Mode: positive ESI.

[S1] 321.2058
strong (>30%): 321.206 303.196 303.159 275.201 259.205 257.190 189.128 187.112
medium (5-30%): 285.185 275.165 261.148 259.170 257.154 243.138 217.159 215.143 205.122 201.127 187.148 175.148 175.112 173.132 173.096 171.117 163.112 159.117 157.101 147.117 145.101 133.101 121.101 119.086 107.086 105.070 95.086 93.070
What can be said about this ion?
Ion C19H29O4+, likely [M+H]+ of C19H28O4; structure open. tR 9.2 min.
Fragment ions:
- 321.206 precursor
- 303.196 C19H27O3+ loss of H2O
- 285.185 C19H25O2+ loss of 2 H2O
- 275.201 C18H27O2+ loss of CH2O2
- 275.165 C17H23O3+ loss of C2H6O
- 259.205 C18H27O+ loss of CH2O3
- 259.170 C17H23O2+ loss of C2H6O2
- 257.190 C18H25O+ loss of CH2O2 + H2O
- 257.154 C17H21O2+ loss of C2H8O2
- 243.138 C16H19O2+ loss of C3H10O2
- 217.159 C15H21O+
- 215.143 C15H19O+
- 205.122 C13H17O2+
- 201.127 C14H17O+
- 189.128 C13H17O+
- 187.148 C14H19+
- 187.112 C13H15O+
- 175.148 C13H19+
- 175.112 C12H15O+
- 173.132 C13H17+
- 173.096 C12H13O+
- 171.117 C13H15+
- 163.112 C11H15O+
- 159.117 C12H15+
- 157.101 C12H13+
- 147.117 C11H15+
- 145.101 C11H13+
- 133.101 C10H13+
- 121.101 C9H13+
- 119.086 C9H11+
- 107.086 C8H11+
- 105.070 C8H9+
- 95.086 C7H11+
- 93.070 C7H9+

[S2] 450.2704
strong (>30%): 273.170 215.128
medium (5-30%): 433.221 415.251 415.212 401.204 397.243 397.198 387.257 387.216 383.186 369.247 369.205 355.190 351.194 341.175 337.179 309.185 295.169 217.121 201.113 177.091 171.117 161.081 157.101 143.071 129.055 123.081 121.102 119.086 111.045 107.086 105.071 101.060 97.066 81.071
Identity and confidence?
Ion C21H40NO9+, likely [M+NH4]+ of C21H36O9; structure open. A better scan would help confirm this. tR 9.2 min.
Fragment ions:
- 273.170 C14H25O5+
- 215.128 C11H19O4+
- 201.113 C10H17O4+
- 177.091 C11H13O2+
- 171.117 C13H15+
- 161.081 C7H13O4+
- 157.101 C12H13+
- 143.071 C7H11O3+
- 129.055 C6H9O3+
- 123.081 C8H11O+
- 121.102 C9H13+
- 119.086 C9H11+
- 111.045 C6H7O2+
- 107.086 C8H11+
- 105.071 C8H9+
- 101.060 C5H9O2+
- 97.066 C6H9O+
- 81.071 C6H9+

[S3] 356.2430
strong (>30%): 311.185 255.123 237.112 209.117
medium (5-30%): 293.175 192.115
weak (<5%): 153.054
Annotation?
Ion C19H34NO5+, likely [M+NH4]+ of C19H30O5; structure open. tR 9.2 min.
Fragment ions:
- 311.185 C17H27O5+ loss of C2H7N
- 293.175 C17H25O4+ loss of C2H9NO
- 255.123 C13H19O5+
- 209.117 C12H17O3+
- 153.054 C8H9O3+

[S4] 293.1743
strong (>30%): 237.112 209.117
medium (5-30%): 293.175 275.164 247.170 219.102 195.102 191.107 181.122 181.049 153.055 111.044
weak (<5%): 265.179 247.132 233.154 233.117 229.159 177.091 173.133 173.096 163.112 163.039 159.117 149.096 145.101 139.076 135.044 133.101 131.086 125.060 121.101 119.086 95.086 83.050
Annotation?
Ion C17H25O4+, likely [M+H]+ of C17H24O4; structure open. tR 9.2 min.
Fragment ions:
- 293.175 precursor
- 247.170 C16H23O2+ loss of CH2O2
- 237.112 C13H17O4+ loss of C4H8
- 219.102 C13H15O3+ loss of C4H10O
- 209.117 C12H17O3+ loss of C5H8O
- 195.102 C11H15O3+ loss of C6H10O
- 191.107 C12H15O2+
- 181.122 C11H17O2+
- 181.049 C9H9O4+
- 177.091 C11H13O2+
- 163.112 C11H15O+
- 159.117 C12H15+
- 153.055 C8H9O3+
- 145.101 C11H13+
- 135.044 C8H7O2+
- 125.060 C7H9O2+
- 121.101 C9H13+
- 119.086 C9H11+
- 111.044 C6H7O2+

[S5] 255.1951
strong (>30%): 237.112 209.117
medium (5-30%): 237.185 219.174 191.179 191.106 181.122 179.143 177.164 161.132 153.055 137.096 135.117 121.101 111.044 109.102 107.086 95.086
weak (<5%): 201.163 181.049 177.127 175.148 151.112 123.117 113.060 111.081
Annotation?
Ion formula C15H27O3+; adduct and structure open. Much of the strong signal is not assigned to this ion. tR 9.2 min.

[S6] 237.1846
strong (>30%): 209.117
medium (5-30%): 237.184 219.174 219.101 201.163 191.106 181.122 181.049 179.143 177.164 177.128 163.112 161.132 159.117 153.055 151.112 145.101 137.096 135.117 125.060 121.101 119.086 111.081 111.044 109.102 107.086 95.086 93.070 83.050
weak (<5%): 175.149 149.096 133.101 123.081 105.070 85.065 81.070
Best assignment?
Ion C15H25O2+, likely [M+H]+ of C15H24O2; structure open. Much of the strong signal is not assigned to this ion. tR 9.2 min.

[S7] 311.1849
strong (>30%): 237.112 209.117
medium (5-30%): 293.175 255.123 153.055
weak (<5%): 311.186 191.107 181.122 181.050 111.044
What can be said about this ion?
Tentative composition C17H27O5+. tR 9.2 min.
Fragment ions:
- 311.186 precursor
- 293.175 C17H25O4+ loss of H2O
- 255.123 C13H19O5+ loss of C4H8
- 237.112 C13H17O4+ loss of C4H10O
- 209.117 C12H17O3+
- 191.107 C12H15O2+
- 181.050 C9H9O4+
- 153.055 C8H9O3+
- 111.044 C6H7O2+

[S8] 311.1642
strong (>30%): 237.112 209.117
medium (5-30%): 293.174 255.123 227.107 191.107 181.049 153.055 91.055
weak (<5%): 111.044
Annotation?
Ion formula C20H23O3+; adduct and structure open. A better scan would help confirm this. tR 9.3 min.
Fragment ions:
- 227.107 C15H15O2+ loss of C5H8O
- 209.117 C12H17O3+
- 191.107 C12H15O2+
- 153.055 C8H9O3+
- 111.044 C6H7O2+
- 91.055 C7H7+
Chance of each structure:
- Crocetin, CC(C=CC=C(C)C(=O)O)=CC=CC=C(C)C=CC=C(C)C(=O)O as [M+H-H2O]+: 32%
- CC(C=O)=CC=CC(C)=CC=CC=C(C)C=CC=C(C=O)C=O as [M+H]+ (in silico): 3%
- other: 65%

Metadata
Source given for the study: environmental samples
MS platform: Q Exactive
Preparation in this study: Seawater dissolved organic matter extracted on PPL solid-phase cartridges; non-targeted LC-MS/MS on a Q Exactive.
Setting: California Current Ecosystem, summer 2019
Extract: PPL solid-phase extraction
Material: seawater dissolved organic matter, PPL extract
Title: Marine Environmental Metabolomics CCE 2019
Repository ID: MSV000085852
